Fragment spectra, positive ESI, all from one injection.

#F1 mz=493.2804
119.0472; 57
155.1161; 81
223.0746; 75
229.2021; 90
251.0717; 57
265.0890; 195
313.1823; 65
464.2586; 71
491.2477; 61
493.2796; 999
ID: Composition C28H37N4O4+; not identified further. A better scan would help confirm this. RT = 148 s

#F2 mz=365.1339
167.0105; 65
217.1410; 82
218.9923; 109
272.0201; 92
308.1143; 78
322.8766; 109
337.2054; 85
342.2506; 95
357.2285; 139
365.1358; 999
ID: Tentative composition C20H22NaO5+. Another ion of the same compound would help confirm this. RT = 68 s

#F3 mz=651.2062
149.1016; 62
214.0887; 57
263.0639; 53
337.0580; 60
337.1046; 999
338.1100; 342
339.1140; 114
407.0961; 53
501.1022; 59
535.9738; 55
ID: Tentative composition C32H36NaO13+. RT = 189 s.
Peaks: 337.0580: C15H13O9+

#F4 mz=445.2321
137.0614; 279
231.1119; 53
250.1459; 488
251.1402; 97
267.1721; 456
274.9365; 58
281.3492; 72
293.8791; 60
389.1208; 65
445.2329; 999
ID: Tentative composition C24H33N2O6+. RT = 186 s.
Peaks: 231.1119: C13H15N2O2+; 251.1402: C13H19N2O3+; 267.1721: C14H23N2O3+; 445.2329: precursor
Ranked candidates for C24H32N2O6 [M+H]+: JBIR-94, COc1cc(CCC(=O)NCCCCNC(=O)CCc2ccc(O)c(OC)c2)ccc1O 0.39; none of these 0.61

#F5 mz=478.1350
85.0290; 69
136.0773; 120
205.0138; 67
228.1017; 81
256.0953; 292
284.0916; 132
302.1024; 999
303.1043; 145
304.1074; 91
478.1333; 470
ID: Tentative composition C22H24NO11+. RT = 175 s.
Peaks: 85.0290: C4H5O2+; 228.1017: C14H14NO2+; 256.0953: C15H14NO3+; 284.0916: C16H14NO4+; 302.1024: C16H16NO5+; 478.1333: precursor

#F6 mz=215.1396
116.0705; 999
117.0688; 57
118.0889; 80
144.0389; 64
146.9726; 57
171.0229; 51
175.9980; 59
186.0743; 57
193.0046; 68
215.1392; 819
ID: C10H19N2O3+; most likely C10H18N2O3 as [M+H]+. No structure assigned. Class: Carboxylic acids and derivatives. A better scan would help confirm this. RT = 32 s.
Peaks: 116.0705: C5H10NO2+; 117.0688: C9H9+; 215.1392: precursor

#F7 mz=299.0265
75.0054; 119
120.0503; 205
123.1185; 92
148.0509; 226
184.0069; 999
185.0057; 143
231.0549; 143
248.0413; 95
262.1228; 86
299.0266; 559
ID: C10H11N4O3S2+; most likely C10H10N4O3S2 as [M+H]+. No structure assigned. A better scan would help confirm this. RT = 148 s.
Peaks: 148.0509: C7H6N3O+; 184.0069: C7H6NO3S+; 299.0266: precursor
Ranked candidates for C10H10N4O3S2 [M+H]+: Cc1nnc(NS(=O)(=O)c2ccc(NC=O)cc2)s1 (in silico) 0.12; 4-[(5-methyl-1,3,4-thiadiazol-2-yl)sulfamoyl]benzamide, Cc1nnc(NS(=O)(=O)c2ccc(C(N)=O)cc2)s1 0.04; none of these 0.84

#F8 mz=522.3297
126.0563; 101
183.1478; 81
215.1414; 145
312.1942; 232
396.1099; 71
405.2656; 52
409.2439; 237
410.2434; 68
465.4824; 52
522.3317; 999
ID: C26H44N5O6+; most likely C26H43N5O6 as [M+H]+. No structure assigned. Class: Polypeptides. A better scan would help confirm this. RT = 149 s.
Peaks: 126.0563: C6H8NO2+; 409.2439: C20H33N4O5+; 410.2434: C24H32N3O3+; 522.3317: precursor
Ranked candidates for C26H43N5O6 [M+H]+: CCC(C)C(N)C(=O)N1CCCC1C(=O)N1CCCC1C(=O)N1CCCC1C(=O)NC(C(=O)O)C(C)C (in silico) 0.08; CC(C)CC(N)C(=O)N1CCCC1C(=O)N1CCCC1C(=O)N1CCCC1C(=O)NC(C(=O)O)C(C)C (in silico) 0.07; none of these 0.85

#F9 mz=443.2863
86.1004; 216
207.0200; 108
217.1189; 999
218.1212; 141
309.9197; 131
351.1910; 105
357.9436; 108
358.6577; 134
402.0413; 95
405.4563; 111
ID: Tentative composition C21H39N4O6+. RT = 127 s.
Peaks: 217.1189: C9H17N2O4+; 351.1910: C18H27N2O5+

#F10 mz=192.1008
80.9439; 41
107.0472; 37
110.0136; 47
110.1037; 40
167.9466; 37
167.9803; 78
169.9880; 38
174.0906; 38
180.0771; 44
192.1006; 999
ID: Tentative composition C11H14NO2+. A better scan would help confirm this. RT = 121 s

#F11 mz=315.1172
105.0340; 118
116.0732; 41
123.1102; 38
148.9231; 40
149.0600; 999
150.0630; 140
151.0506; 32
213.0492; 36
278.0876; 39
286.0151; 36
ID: Ranked ion formulas (unconfirmed): C17H19N2O2S+ (58% of fragment height). RT = 175 s

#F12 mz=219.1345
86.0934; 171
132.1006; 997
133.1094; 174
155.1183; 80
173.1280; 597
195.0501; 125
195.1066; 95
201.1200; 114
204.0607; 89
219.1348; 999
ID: Composition C9H19N2O4+; not identified further. RT = 36 s

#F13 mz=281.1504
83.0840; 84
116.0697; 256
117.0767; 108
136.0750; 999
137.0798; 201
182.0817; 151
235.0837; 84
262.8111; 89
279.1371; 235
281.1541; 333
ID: Tentative composition C14H21N2O4+. RT = 37 s.
Peaks: 116.0697: C5H10NO2+; 136.0750: C8H10NO+; 182.0817: C9H12NO3+

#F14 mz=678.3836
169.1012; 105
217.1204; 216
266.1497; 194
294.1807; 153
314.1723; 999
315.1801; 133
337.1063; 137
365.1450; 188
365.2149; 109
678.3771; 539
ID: C32H52N7O9+; most likely C32H51N7O9 as [M+H]+. No structure assigned. A better scan would help confirm this. RT = 132 s.
Peaks: 169.1012: C13H13+; 217.1204: C10H13N6+; 266.1497: C13H20N3O3+; 294.1807: C15H24N3O3+; 365.1450: C16H21N4O6+; 678.3771: precursor
Ranked candidates for C32H51N7O9 [M+H]+: CC(N)C(=O)N1CCCC1C(=O)N1CCCC1C(=O)NC(C(=O)N1CCCC1C(=O)N1CCCC1C(=O)NC(C(=O)O)C(C)O)C(C)C (in silico) 0.18; none of these 0.82

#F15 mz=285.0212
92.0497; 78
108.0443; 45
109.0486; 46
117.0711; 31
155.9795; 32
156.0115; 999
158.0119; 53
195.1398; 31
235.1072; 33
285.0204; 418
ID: [M+H]+ of C10H9ClN4O2S, probably Sulfachloropyridazine, Nc1ccc(S(=O)(=O)Nc2ccc(Cl)nn2)cc1. RT = 152 s.
Peaks: 92.0497: C6H6N+; 108.0443: C6H6NO+; 156.0115: C6H6NO2S+; 158.0119: C5H5ClN3O+; 285.0204: precursor
Ranked candidates for C10H9ClN4O2S [M+H]+: Sulfachloropyridazine, Nc1ccc(S(=O)(=O)Nc2ccc(Cl)nn2)cc1 0.84; Sulfaclozine, Nc1ccc(S(=O)(=O)Nc2cncc(Cl)n2)cc1 0.04; none of these 0.12

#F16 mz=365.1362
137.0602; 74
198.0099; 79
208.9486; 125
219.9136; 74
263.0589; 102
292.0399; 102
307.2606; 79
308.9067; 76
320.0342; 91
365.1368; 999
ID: Composition C20H22NaO5+; not identified further. Another ion of the same compound would help confirm this. RT = 172 s

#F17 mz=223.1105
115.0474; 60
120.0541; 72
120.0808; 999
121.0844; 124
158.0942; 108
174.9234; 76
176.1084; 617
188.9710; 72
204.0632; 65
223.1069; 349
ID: No annotation. RT = 41 s

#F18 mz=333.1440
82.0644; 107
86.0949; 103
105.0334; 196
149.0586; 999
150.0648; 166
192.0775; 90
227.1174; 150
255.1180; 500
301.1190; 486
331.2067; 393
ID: C17H21N2O5+; most likely C17H20N2O5 as [M+H]+. No structure assigned. A better scan would help confirm this. RT = 192 s.
Peaks: 82.0644: C5H8N+; 105.0334: C7H5O+; 149.0586: C9H9O2+; 227.1174: C14H15N2O+; 301.1190: C16H17N2O4+

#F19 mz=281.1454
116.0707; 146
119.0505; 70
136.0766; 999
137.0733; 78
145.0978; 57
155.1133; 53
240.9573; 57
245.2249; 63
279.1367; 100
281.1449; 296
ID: Low-mass fragments fit 136.0766 C8H10NO+, 116.0707 C5H10NO2+. Possible markers: 136.0766 (tyrosine immonium). RT = 42 s

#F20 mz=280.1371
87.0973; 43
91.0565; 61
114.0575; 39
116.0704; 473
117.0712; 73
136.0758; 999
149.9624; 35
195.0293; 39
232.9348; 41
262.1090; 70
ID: Ranked ion formulas (unconfirmed): C15H22NO2S+ (59% of fragment height); C11H22NO7+ (51% of fragment height). If right, neutral C15H21NO2S, [M+H]+. Assuming C15H22NO2S+: assigned ions: 136.0758 C8H10NO+, 116.0704 C5H10NO2+, 91.0565 C4H11S+. RT = 43 s

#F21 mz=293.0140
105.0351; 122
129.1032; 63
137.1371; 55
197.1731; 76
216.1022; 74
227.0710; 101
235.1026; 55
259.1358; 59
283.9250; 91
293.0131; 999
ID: Tentative composition C9H10N4NaO2S2+. A better scan would help confirm this. RT = 132 s

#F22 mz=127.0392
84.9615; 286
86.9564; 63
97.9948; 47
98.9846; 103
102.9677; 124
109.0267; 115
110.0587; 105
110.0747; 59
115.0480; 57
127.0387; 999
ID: Tentative composition C6H7O3+. RT = 36 s

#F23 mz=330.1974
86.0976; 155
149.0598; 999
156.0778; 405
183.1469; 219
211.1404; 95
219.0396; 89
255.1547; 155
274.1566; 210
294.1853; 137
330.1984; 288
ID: Low-mass fragments fit 86.0976 C5H12N+. Possible markers: 86.0976 (leucine or isoleucine immonium). RT = 114 s

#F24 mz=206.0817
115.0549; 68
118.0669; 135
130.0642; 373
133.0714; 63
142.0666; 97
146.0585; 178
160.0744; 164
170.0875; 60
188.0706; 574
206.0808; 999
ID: [M+H]+ of C11H11NO3, probably Indolelactic acid, O=C(O)C(O)Cc1c[nH]c2ccccc12. RT = 154 s.
Peaks: 115.0549: C9H7+; 130.0642: C9H8N+ indolylmethyl (quinolinium); 188.0706: C11H10NO2+; 206.0808: precursor
Ranked candidates for C11H11NO3 [M+H]+: Indolelactic acid, O=C(O)C(O)Cc1c[nH]c2ccccc12 0.85; none of these 0.15

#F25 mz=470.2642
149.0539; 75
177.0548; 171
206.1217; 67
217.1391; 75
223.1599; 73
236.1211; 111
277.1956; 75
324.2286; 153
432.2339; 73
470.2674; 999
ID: Composition C26H36N3O5+; not identified further. A better scan would help confirm this. RT = 165 s

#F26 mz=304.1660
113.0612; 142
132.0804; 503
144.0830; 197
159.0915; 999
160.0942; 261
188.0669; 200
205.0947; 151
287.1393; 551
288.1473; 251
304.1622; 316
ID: C16H22N3O3+; most likely C16H21N3O3 as [M+H]+. No structure assigned. Class: Carboxylic acids and derivatives. RT = 129 s.
Peaks: 132.0804: C9H10N+; 159.0915: C10H11N2+; 287.1393: C16H19N2O3+; 304.1622: precursor
Ranked candidates for C16H21N3O3 [M+H]+: tryptophylvaline, CC(C)C(NC(=O)C(N)Cc1c[nH]c2ccccc12)C(=O)O 0.10; COC(=O)C(C)(C)NC(=O)C(N)Cc1c[nH]c2ccccc12 (in silico) 0.06; 2-(2-aminopentanoylamino)-3-(1H-indol-3-yl)propanoic acid, CCCC(N)C(=O)NC(Cc1c[nH]c2ccccc12)C(=O)O 0.06; Val-trp, CC(C)C(N)C(=O)NC(Cc1c[nH]c2ccccc12)C(=O)O 0.03; none of these 0.75

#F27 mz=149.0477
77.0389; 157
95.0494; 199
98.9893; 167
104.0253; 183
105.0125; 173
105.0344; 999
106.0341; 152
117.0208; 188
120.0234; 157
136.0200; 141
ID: Neutral losses: CH4O to 117.0208, CH3NO to 104.0253. Low-mass fragments fit 77.0389 C6H5+. RT = 78 s

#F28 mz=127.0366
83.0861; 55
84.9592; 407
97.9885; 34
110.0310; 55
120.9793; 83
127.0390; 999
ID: Likely inorganic or metal-containing ion. A better scan would help confirm this. RT = 66 s

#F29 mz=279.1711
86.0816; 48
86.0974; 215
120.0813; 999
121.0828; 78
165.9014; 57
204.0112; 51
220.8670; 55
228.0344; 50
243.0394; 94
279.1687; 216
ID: C15H23N2O3+; most likely C15H22N2O3 as [M+H]+. No structure assigned. A better scan would help confirm this. RT = 151 s.
Peaks: 86.0974: C5H12N+; 120.0813: C8H10N+; 279.1687: precursor

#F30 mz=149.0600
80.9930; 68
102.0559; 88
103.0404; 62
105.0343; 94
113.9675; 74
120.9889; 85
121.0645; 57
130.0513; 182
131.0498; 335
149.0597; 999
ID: C9H9O2+; most likely C9H8O2 as [M+H]+. No structure assigned. RT = 34 s

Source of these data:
Source: Homo sapiens
Mass spectrometer: impact
Extract: ethanol-water (9:1)
Clinical group: healthy
Time: day 2
Method: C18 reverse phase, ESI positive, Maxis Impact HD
Material: feces
Title: Malawi Legume Study
Tags: Stool, metabolomics
Repository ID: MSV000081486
